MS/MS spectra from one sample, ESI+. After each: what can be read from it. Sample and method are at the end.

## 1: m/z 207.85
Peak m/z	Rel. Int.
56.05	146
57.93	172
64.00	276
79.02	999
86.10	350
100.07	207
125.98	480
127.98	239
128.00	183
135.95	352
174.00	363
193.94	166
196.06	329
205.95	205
Reads as inorganic or metal-containing ion. A better scan would help confirm this. Elutes at 9.1 min.

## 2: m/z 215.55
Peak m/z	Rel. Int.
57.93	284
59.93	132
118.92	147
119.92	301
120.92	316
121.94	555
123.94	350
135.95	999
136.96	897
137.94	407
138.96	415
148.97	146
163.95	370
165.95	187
Reads as inorganic or metal-containing ion. A better scan would help confirm this. Elutes at 9.1 min.

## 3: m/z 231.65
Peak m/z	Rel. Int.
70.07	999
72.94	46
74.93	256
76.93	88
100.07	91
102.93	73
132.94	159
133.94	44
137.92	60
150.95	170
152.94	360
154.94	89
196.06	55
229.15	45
Reads as inorganic or metal-containing ion. A better scan would help confirm this. Elutes at 9.1 min.

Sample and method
Organism: Brachypodium distachyon
MS platform: TripleTOF 6600
Preparation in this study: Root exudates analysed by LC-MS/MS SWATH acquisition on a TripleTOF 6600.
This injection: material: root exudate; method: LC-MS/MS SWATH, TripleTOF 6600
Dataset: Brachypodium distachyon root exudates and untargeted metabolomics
Tags: Untargeted metabolomics
